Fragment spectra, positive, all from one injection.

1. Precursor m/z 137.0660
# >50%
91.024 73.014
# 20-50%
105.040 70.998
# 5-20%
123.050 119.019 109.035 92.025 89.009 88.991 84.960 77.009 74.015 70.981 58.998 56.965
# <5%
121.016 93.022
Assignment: Likely magnesium adduct ion: MgC3H13O4+. It comes off at 0.2 min.

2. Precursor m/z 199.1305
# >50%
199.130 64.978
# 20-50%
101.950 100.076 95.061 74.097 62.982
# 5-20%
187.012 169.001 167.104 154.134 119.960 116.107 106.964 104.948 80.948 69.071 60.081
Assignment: Neutral losses: CH4O to 167.104. Small ions: 154.134 C8H16N3+, 74.097 C4H12N+. It comes off at 0.2 min.

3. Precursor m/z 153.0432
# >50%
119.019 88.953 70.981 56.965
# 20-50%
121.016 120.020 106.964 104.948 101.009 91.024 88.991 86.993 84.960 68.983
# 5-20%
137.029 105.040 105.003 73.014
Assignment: Neutral losses: CH4O to 121.016, CH4S to 105.040. It comes off at 0.3 min.

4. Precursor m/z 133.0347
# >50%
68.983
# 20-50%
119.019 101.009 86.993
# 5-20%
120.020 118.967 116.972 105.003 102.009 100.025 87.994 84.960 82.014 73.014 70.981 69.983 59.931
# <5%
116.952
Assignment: Likely magnesium adduct ion: MgC3H9O4+. It comes off at 0.3 min.

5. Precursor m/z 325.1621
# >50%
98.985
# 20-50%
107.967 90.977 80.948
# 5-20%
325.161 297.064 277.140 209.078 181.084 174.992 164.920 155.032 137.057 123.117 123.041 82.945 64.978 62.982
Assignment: Best ion formula, uncertain: C15H26NaO6+. The call may need more than this one scan. Some main peaks are unassigned, so the spectrum may be mixed. It comes off at 0.3 min.

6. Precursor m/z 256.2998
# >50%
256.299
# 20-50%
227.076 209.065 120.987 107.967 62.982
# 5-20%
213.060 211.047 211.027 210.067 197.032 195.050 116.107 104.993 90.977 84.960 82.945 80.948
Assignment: No annotation. It comes off at 0.3 min.

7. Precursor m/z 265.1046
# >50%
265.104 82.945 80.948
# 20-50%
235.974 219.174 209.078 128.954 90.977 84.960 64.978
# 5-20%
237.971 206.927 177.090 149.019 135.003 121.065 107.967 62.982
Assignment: Small ions: 121.065 C8H9O+. It comes off at 0.2 min.

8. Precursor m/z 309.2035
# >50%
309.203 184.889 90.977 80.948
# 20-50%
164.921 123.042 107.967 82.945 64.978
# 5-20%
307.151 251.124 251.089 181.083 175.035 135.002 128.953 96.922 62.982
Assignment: Unknown. It comes off at 0.2 min.

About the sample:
Sample origin: Nelumbo nucifera
Acquired on: Q Exactive
Study design: Lotus leaf (Nelumbinis Folium) was analysed by LC-MS/MS for a GNPS molecular networking workshop.
Material: leaf
Method: Q Exactive
Project: Workshop molecular network
